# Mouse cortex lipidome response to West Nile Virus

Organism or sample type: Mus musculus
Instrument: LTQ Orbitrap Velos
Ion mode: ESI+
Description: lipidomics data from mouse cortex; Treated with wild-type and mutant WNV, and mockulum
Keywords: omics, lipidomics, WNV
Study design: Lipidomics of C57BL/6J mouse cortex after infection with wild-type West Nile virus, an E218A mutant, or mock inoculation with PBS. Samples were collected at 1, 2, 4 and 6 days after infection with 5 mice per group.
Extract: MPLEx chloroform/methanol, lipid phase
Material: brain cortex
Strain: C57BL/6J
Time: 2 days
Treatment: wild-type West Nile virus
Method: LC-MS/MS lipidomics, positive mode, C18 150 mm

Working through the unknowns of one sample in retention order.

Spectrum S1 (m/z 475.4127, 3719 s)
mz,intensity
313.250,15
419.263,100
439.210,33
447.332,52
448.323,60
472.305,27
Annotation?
Ion formula probably C31H55O3+. This scan alone may not settle the call.

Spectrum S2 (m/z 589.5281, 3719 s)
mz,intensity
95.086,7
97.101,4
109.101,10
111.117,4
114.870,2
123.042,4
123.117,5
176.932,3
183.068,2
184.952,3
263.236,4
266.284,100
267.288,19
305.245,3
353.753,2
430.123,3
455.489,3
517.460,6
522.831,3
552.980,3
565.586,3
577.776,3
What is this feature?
Tentative formulas, best first: C37H69N2O3+, score 0.64. The first would be C37H68N2O3 as [M+H]+. Under C37H69N2O3+: main product ions: 517.460 C34H61O3+, 266.284 C18H36N+, 123.117 C9H15+, 111.117 C8H15+, 109.101 C8H13+, 97.101 C7H13+, 95.086 C7H11+. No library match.

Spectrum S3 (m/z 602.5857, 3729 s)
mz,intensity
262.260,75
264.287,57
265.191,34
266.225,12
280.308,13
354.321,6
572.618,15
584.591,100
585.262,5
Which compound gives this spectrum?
Ion formula C40H76NO2+; adduct and structure open. This scan alone may not settle the call. Some main peaks are unassigned, so the spectrum may be mixed.

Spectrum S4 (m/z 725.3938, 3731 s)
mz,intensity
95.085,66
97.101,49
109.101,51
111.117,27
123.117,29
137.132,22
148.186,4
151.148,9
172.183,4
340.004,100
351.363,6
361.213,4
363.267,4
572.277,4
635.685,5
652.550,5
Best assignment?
By mass alone: 151.148 C11H19+, 137.132 C10H17+, 123.117 C9H15+, 111.117 C8H15+, 109.101 C8H13+, 97.101 C7H13+, 95.085 C7H11+. No confident formula. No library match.

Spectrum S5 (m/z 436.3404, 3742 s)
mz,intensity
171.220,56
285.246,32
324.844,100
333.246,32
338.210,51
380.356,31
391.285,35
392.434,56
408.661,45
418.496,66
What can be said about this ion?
Ion formula probably C26H46NO4+.

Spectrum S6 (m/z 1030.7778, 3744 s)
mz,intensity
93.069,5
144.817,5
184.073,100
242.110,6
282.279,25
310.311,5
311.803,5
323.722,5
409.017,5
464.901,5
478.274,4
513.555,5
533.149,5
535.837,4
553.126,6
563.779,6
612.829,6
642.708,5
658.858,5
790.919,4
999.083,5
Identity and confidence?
Probably PS 55:5, C61H110NO10P, as [M+H-H2O]+.
Fragment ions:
- 478.274 C33H36NO2+
- 310.311 C20H40NO+
- 282.279 C18H36NO+
- 184.073 C5H15NO4P+
- 93.069 C7H9+

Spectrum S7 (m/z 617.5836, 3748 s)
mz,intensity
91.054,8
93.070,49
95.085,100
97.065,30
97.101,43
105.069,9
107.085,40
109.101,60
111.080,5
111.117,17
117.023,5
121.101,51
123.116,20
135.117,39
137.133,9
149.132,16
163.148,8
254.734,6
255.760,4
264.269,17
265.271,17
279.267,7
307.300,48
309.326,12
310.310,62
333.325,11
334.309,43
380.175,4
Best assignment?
By mass alone: 163.148 C12H19+, 149.132 C11H17+, 137.133 C10H17+, 135.117 C10H15+, 123.116 C9H15+, 121.101 C9H13+, 111.117 C8H15+, 109.101 C8H13+, 107.085 C8H11+, 105.069 C8H9+, 97.101 C7H13+, 97.065 C6H9O+, 95.085 C7H11+, 93.070 C7H9+, 91.054 C7H7+. No confident formula. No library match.

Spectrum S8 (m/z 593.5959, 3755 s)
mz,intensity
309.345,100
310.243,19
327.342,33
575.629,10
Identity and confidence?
Ion formula probably C38H77N2O2+. Some main peaks are unassigned, so the spectrum may be mixed.

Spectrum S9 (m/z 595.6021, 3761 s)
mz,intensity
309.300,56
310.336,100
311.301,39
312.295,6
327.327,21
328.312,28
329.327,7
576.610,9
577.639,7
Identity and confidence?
Ion formula probably C38H77N2O2+. What was isolated is the M+2 isotope of that ion.

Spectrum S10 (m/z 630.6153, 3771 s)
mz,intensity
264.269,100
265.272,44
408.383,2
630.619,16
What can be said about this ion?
C42H80NO2+; most likely C42H81NO3 as [M+H-H2O]+. No structure assigned. Likely class: Sphingolipids.
Fragment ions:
- 630.619 C42H80NO2+ (precursor)
- 264.269 C18H34N+

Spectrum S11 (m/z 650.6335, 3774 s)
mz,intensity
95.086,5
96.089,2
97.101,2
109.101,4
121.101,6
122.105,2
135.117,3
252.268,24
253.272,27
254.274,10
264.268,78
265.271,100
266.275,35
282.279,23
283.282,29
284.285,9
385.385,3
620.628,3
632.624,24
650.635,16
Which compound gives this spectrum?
Ion formula probably C42H82NO3+. What was isolated is the M+2 isotope of that ion.

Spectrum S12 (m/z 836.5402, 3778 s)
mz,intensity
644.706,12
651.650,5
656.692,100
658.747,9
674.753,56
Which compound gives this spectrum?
Ion formula probably C46H79NO10P+. Some main peaks are unassigned, so the spectrum may be mixed.

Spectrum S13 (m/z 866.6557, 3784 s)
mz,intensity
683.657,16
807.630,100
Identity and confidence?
Ion formula probably C48H94NNaO8P+. This scan alone may not settle the call.

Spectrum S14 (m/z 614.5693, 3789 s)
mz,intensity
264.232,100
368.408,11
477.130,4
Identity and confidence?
Ion formula probably C37H76NO5+.
Fragment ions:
- 264.232 C17H30NO+

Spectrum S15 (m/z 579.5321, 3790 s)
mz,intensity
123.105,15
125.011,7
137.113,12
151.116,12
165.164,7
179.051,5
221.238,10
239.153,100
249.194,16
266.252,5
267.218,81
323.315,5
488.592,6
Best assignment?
Ion formula C37H71O4+; adduct and structure open. This scan alone may not settle the call.

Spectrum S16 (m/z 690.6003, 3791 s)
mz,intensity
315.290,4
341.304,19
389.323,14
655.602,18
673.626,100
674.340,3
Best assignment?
Ion formula probably C43H80NO5+. This scan alone may not settle the call. Some main peaks are unassigned, so the spectrum may be mixed.
